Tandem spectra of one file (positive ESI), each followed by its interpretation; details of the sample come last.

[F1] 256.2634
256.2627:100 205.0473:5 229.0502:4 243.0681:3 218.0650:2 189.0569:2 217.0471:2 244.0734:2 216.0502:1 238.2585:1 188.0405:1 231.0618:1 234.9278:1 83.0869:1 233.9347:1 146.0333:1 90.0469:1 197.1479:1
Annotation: Tentative composition C16H34NO+. A better scan would help confirm this. It comes off at 10.5 min.

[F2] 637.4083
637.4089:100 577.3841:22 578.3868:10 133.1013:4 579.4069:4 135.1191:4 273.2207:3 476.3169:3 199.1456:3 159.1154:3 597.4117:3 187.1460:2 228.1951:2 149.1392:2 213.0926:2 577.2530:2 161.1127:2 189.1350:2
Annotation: Tentative composition C37H58NaO7+. A better scan would help confirm this. It comes off at 10.5 min.
Fragment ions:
- 133.1013 C10H13+
- 273.2207 C19H29O+
- 577.3841 C35H54NaO5+
- 637.4089 precursor

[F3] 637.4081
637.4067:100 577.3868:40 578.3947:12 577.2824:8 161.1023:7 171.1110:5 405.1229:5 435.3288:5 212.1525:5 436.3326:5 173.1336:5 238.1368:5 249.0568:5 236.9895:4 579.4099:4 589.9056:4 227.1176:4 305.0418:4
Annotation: Tentative composition C37H58NaO7+. A better scan would help confirm this. It comes off at 10.5 min.

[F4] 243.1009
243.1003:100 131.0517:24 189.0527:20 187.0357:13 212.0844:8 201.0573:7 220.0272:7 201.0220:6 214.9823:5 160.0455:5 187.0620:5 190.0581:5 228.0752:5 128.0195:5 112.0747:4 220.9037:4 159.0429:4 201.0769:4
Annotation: Tentative composition C15H15O3+. It comes off at 10.6 min.

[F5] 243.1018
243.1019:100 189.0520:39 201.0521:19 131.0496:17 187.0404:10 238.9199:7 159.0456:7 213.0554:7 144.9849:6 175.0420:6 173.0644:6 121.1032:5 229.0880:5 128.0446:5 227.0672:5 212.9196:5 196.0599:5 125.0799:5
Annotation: The ion is C15H15O3+. It comes off at 10.6 min.

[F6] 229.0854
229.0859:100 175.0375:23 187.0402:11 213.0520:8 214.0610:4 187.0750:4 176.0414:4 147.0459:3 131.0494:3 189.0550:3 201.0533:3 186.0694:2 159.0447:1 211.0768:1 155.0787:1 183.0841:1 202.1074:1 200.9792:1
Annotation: The ion is C14H13O3+. A better scan would help confirm this. It comes off at 10.7 min.

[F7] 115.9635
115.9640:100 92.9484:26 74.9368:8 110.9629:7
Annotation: Reads as nickel adduct ion (NiC2H4NO+). It comes off at 10.8 min.

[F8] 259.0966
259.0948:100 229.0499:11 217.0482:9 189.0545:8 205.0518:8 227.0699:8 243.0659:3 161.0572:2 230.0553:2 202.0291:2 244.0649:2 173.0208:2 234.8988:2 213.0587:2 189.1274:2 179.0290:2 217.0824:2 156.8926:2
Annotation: Likely formula C15H14O4 ([M+H]+, ion C15H15O4+). It comes off at 10.9 min.

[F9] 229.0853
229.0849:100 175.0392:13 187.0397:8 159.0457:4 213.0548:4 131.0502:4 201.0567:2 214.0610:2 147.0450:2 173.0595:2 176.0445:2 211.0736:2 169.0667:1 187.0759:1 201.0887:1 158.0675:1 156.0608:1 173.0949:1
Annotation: Likely formula C14H12O3 ([M+H]+, ion C14H13O3+). A better scan would help confirm this. It comes off at 10.9 min.
Fragment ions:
- 173.0595 C11H9O2+
- 173.0949 C12H13O+
- 175.0392 C10H7O3+
- 187.0397 C11H7O3+
- 187.0759 C12H11O2+
- 213.0548 C13H9O3+
- 229.0849 precursor
Possible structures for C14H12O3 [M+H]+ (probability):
- 8% Seselin, CC1(C)C=Cc2c(ccc3ccc(=O)oc23)O1
- 7% angenomalin, C=C(C)C1Cc2c(ccc3ccc(=O)oc23)O1
- 85% something else

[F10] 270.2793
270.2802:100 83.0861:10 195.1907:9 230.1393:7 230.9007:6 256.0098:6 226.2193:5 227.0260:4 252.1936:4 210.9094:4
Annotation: Tentative composition C17H36NO+. It comes off at 11.0 min.

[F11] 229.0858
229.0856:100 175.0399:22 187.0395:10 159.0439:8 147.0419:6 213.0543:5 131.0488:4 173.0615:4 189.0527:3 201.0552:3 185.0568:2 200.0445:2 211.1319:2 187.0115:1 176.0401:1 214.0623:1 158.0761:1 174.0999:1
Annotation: The ion is C14H13O3+. A better scan would help confirm this. It comes off at 11.0 min.

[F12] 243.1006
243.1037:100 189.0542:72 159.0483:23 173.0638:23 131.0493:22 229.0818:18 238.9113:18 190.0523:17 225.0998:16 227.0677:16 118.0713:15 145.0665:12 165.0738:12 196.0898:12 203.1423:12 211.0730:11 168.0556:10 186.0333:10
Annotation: Fragments with one fitting formula: 168.0556 C10H6N3+. It comes off at 11.2 min.

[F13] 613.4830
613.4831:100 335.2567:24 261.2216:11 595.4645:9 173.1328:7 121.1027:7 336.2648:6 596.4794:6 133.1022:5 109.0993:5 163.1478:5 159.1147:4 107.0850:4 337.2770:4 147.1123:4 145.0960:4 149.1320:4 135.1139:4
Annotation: Likely formula C39H64O5 ([M+H]+, ion C39H65O5+). Likely class: Glycerolipids. It comes off at 11.2 min.
Fragment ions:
- 107.0850 C8H11+
- 149.1320 C11H17+
- 163.1478 C12H19+
- 173.1328 C13H17+
- 261.2216 C18H29O+
- 335.2567 C21H35O3+
- 336.2648 C21H36O3+•
- 596.4794 C39H64O4+•
- 613.4831 precursor

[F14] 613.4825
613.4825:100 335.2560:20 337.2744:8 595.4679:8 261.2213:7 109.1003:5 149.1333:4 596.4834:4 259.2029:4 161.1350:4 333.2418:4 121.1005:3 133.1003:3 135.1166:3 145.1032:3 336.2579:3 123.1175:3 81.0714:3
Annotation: The ion is C39H65O5+. It comes off at 11.2 min.

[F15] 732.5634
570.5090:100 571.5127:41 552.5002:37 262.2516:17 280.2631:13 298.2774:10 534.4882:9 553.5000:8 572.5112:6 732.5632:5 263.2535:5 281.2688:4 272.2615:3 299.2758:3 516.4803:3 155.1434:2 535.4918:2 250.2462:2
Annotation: Tentatively the lipid HexCer 34:1;O4 (C40H77NO10, [M+H]+). A better scan would help confirm this. It comes off at 11.2 min.
Fragment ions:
- 262.2516 C18H32N+
- 280.2631 C18H34NO+
- 534.4882 C34H64NO3+
- 552.5002 C34H66NO4+
- 570.5090 C34H68NO5+
- 732.5632 precursor

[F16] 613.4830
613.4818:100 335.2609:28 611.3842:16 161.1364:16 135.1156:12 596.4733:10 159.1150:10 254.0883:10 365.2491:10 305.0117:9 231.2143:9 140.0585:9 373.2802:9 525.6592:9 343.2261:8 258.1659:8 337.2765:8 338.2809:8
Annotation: Tentative composition C39H65O5+. A better scan would help confirm this. It comes off at 11.2 min.

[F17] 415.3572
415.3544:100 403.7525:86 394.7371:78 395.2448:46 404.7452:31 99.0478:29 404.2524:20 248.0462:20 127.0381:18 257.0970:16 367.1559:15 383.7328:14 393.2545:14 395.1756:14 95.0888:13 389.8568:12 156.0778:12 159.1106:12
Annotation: Tentative composition C28H47O2+. A better scan would help confirm this. Some main peaks are unassigned, so the spectrum may be mixed. It comes off at 11.3 min.

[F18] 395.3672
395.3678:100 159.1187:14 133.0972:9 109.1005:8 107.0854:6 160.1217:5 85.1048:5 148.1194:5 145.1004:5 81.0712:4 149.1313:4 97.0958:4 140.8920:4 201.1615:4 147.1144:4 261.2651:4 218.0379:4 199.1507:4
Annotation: Tentative composition C29H47+. It comes off at 11.3 min.

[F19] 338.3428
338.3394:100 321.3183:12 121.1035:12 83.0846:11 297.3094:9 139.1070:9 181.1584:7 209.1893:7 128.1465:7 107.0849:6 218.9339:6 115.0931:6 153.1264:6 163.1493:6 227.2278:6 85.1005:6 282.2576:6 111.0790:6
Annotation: The ion is C22H44NO+. A better scan would help confirm this. It comes off at 11.3 min.

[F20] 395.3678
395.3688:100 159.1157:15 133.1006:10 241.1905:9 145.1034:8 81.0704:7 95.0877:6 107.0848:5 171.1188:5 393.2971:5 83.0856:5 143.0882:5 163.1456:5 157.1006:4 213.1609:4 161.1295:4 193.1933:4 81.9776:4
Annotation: Tentative composition C29H47+. A better scan would help confirm this. It comes off at 11.4 min.

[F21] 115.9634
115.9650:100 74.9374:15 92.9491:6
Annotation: Likely inorganic or metal-containing ion. A better scan would help confirm this. It comes off at 11.4 min.

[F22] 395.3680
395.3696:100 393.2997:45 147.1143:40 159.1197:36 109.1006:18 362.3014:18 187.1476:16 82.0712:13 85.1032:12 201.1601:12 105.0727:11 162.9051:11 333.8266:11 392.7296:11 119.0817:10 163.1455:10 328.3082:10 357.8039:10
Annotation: Fragments with one fitting formula: 119.0817 C4H11N2O2+, 109.1006 C8H13+. It comes off at 11.4 min.

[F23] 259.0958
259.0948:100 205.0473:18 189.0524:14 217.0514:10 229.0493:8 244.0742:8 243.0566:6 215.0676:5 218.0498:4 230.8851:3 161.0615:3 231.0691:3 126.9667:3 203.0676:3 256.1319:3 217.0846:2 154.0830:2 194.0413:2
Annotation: Likely formula C15H14O4 ([M+H]+, ion C15H15O4+). It comes off at 11.4 min.

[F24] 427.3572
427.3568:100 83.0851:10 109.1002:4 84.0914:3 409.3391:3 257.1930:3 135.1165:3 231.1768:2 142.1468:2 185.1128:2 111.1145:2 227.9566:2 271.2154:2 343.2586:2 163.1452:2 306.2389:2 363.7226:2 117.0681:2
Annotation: Tentative composition C29H47O2+. It comes off at 11.4 min.

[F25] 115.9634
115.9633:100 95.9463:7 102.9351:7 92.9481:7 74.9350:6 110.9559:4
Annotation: Likely inorganic or metal-containing ion. It comes off at 11.4 min.

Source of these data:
Species: Citrus sinensis
Acquired on: maXis 4G
Preparation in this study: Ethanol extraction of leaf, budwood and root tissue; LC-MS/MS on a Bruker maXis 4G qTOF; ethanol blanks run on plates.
This injection: health: Survivor; strain: Parson Brown scion; setting: orchard grove; material: Roots; disease rating: 1.5; genotype: rootstock Sour Orange; extract: ethanol
Study: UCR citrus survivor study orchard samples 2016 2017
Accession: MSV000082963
